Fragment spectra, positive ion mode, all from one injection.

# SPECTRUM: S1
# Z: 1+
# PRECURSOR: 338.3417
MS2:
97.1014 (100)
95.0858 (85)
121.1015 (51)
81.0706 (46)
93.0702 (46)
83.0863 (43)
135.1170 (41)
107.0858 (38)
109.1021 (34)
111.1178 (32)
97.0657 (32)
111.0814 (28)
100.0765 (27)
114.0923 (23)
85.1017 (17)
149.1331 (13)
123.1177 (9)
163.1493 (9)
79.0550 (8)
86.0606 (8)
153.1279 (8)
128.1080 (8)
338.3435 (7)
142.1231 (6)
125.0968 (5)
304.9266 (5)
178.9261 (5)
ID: Likely formula C22H43NO ([M+H]+, ion C22H44NO+). Class: Fatty Acyls. It comes off at 11.3 min.
Fragment ions: 338.3435 C22H44NO+ precursor | 163.1493 C12H19+ | 153.1279 C10H17O+ | 149.1331 C11H17+ | 142.1231 C8H16NO+ | 135.1170 C10H15+ | 128.1080 C7H14NO+ | 125.0968 C8H13O+ | 123.1177 C9H15+ | 121.1015 C9H13+ | 114.0923 C6H12NO+ | 111.1178 C8H15+ | 111.0814 C7H11O+ | 109.1021 C8H13+ | 107.0858 C8H11+ | 100.0765 C5H10NO+ | 97.1014 C7H13+ | 97.0657 C6H9O+ | 95.0858 C7H11+ | 93.0702 C7H9+ | 86.0606 C4H8NO+ | 85.1017 C6H13+ | 83.0863 C6H11+ | 81.0706 C6H9+ | 79.0550 C6H7+

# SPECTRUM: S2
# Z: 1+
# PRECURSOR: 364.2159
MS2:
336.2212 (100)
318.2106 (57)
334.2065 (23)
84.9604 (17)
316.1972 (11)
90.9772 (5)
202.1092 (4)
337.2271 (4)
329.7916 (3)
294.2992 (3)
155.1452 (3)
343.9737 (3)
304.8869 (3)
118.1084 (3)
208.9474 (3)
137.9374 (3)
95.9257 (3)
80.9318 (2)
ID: Tentative formulas, best first: C17H34NO5S+, score 0.58. The first would be C17H33NO5S as [M+H]+. If C17H34NO5S+: assigned ions: 336.2212 C16H34NO4S+, 334.2065 C16H32NO4S+, 318.2106 C16H32NO3S+. Neutral losses: CO to 336.2212, CH2O to 334.2065, CH2O2 to 318.2106. It comes off at 11.3 min.

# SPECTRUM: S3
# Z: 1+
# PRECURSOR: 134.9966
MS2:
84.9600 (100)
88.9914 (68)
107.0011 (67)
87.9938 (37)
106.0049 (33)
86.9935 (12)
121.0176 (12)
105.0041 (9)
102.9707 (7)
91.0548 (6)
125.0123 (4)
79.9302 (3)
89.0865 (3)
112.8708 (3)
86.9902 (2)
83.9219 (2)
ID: Reads as calcium adduct ion (CaC2H7O4+). It comes off at 11.4 min.

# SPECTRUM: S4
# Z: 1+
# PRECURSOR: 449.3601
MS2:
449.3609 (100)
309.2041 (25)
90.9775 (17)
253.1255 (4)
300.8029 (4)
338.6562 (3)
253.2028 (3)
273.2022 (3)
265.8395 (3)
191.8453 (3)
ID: The ion is C26H50NaO4+. This scan alone may not settle the call. It comes off at 11.3 min.

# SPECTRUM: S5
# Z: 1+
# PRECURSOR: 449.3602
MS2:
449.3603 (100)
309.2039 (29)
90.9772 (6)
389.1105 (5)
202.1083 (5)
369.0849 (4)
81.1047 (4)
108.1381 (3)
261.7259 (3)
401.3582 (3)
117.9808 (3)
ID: The ion is C26H50NaO4+. This scan alone may not settle the call. It comes off at 11.4 min.

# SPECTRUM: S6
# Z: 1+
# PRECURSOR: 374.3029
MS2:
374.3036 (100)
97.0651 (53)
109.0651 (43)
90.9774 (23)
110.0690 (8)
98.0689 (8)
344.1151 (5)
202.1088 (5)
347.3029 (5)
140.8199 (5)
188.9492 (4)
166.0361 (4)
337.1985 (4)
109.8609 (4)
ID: Tentative composition C22H41NNaO2+. Another ion of the same compound would help confirm this. It comes off at 11.3 min.
Fragment ions: 374.3036 C22H41NNaO2+ precursor | 109.0651 C7H9O+ | 97.0651 C6H9O+

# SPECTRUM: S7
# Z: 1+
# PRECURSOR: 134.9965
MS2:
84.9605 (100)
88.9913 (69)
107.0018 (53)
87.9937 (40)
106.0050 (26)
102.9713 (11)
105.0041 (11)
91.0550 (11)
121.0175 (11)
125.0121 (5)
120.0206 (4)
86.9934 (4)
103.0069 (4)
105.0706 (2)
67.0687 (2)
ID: Reads as calcium adduct ion (CaC2H7O4+). It comes off at 11.3 min.

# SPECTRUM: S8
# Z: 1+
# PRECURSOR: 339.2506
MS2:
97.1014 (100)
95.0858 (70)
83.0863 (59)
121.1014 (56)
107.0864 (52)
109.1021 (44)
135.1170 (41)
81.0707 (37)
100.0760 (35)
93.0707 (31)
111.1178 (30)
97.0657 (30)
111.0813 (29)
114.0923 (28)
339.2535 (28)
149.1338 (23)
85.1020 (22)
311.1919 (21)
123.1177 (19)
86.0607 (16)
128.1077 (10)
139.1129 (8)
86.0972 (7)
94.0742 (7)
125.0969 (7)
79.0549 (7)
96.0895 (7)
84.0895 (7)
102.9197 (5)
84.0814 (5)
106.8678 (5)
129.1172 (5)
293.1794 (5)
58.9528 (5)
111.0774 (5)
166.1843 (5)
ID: Fragments with one fitting formula: 135.1170 C10H15+, 128.1077 C7H14NO+, 125.0969 C8H13O+, 121.1014 C9H13+, 100.0760 C5H10NO+, 97.1014 C7H13+, 95.0858 C7H11+, 86.0607 C4H8NO+, 84.0814 C5H10N+, 83.0863 C6H11+, 79.0549 C6H7+. It comes off at 11.4 min.

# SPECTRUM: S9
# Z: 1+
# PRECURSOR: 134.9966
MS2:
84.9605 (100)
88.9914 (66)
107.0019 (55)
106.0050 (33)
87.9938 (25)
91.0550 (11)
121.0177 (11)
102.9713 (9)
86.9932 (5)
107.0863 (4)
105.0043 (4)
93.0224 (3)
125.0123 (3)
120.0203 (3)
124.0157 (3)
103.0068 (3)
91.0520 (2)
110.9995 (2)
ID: Reads as calcium adduct ion (CaC2H7O4+). It comes off at 11.4 min.

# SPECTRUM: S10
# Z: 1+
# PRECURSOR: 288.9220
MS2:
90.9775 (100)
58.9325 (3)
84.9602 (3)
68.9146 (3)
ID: Likely inorganic or metal-containing ion. It comes off at 11.5 min.

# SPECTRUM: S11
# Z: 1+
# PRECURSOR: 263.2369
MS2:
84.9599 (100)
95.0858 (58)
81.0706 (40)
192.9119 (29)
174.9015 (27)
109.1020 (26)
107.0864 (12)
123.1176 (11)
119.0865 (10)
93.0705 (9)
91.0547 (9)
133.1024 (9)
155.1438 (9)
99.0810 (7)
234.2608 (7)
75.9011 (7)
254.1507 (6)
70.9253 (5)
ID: Likely formula C18H30O ([M+H]+, ion C18H31O+). It comes off at 11.3 min.
Fragment ions: 155.1438 C10H19O+ | 133.1024 C10H13+ | 123.1176 C9H15+ | 119.0865 C9H11+ | 109.1020 C8H13+ | 107.0864 C8H11+ | 99.0810 C6H11O+ | 95.0858 C7H11+ | 93.0705 C7H9+ | 91.0547 C7H7+ | 81.0706 C6H9+

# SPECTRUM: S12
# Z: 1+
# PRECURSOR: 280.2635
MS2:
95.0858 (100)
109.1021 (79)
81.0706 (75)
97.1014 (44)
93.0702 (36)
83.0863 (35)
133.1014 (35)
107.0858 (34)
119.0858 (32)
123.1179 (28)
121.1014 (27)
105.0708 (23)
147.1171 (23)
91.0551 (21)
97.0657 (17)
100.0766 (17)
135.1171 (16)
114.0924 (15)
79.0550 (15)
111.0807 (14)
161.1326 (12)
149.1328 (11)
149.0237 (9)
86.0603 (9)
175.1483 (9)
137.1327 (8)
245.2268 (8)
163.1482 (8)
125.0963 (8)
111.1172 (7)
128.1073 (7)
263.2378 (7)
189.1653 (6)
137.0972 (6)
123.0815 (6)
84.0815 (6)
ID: A weak lead: FA 18:2 amide, C18H33NO, [M+H]+. It comes off at 11.3 min.
Fragment ions: 263.2378 C18H31O+ loss of NH3 | 245.2268 C18H29+ loss of H2O + NH3 | 163.1482 C12H19+ | 149.1328 C11H17+ | 147.1171 C11H15+ | 137.1327 C10H17+ | 137.0972 C9H13O+ | 135.1171 C10H15+ | 133.1014 C10H13+ | 128.1073 C7H14NO+ | 125.0963 C8H13O+ | 123.1179 C9H15+ | 123.0815 C8H11O+ | 121.1014 C9H13+ | 119.0858 C9H11+ | 114.0924 C6H12NO+ | 111.1172 C8H15+ | 111.0807 C7H11O+ | 109.1021 C8H13+ | 107.0858 C8H11+ | 105.0708 C8H9+ | 100.0766 C5H10NO+ | 97.1014 C7H13+ | 97.0657 C6H9O+ | 95.0858 C7H11+ | 93.0702 C7H9+ | 91.0551 C7H7+ | 86.0603 C4H8NO+ | 84.0815 C5H10N+ | 83.0863 C6H11+ | 81.0706 C6H9+ | 79.0550 C6H7+

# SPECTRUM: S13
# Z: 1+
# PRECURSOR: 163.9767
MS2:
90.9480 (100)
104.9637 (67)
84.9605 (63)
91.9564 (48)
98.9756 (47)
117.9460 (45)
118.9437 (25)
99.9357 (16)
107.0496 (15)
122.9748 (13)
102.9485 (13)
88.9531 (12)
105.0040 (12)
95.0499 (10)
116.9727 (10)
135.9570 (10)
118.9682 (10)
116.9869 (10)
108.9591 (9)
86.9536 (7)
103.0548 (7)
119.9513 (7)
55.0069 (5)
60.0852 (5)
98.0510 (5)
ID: Likely inorganic or metal-containing ion. It comes off at 11.4 min.

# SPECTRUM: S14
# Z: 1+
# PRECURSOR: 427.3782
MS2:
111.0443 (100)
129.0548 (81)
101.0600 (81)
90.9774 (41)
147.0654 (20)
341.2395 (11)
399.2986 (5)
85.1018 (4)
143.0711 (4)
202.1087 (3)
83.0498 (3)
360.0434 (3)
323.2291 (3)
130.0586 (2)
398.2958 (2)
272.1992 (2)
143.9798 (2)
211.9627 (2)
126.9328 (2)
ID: Likely formula C26H50O4 ([M+H]+, ion C26H51O4+). Class: Fatty Acyls. It comes off at 11.5 min.
Ranked candidates for C26H50O4 [M+H]+: bis(8-methylnonyl) hexanedioate, CC(C)CCCCCCCOC(=O)CCCCC(=O)OCCCCCCCC(C)C, p=0.21 | didecyl hexanedioate, CCCCCCCCCCOC(=O)CCCCC(=O)OCCCCCCCCCC, p=0.08 | bis(5-methyl-2-propan-2-ylhexyl) hexanedioate, CC(C)CCC(COC(=O)CCCCC(=O)OCC(CCC(C)C)C(C)C)C(C)C, p=0.03 | not listed, p=0.68
Fragment ions: 147.0654 C6H11O4+ | 143.0711 C7H11O3+ | 129.0548 C6H9O3+ | 111.0443 C6H7O2+ | 101.0600 C5H9O2+ | 85.1018 C6H13+

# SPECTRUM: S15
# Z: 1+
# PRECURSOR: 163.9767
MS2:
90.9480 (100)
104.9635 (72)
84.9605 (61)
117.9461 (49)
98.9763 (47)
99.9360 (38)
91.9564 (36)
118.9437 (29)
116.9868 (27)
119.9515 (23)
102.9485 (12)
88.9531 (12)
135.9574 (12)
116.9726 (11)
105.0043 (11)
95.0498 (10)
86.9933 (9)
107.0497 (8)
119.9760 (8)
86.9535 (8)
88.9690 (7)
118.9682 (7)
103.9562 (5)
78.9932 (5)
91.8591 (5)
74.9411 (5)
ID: Likely inorganic or metal-containing ion. It comes off at 11.3 min.

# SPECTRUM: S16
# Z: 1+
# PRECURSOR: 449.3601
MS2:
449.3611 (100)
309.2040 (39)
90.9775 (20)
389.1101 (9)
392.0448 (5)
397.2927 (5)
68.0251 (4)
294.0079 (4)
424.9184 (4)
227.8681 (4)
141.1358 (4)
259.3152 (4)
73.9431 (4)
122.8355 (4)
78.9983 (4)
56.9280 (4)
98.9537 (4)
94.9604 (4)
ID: The ion is C26H50NaO4+. This scan alone may not settle the call. It comes off at 11.4 min.

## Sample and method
Instrument: Thermo Fusion
Material: metabolite standards
Run type: standard
Data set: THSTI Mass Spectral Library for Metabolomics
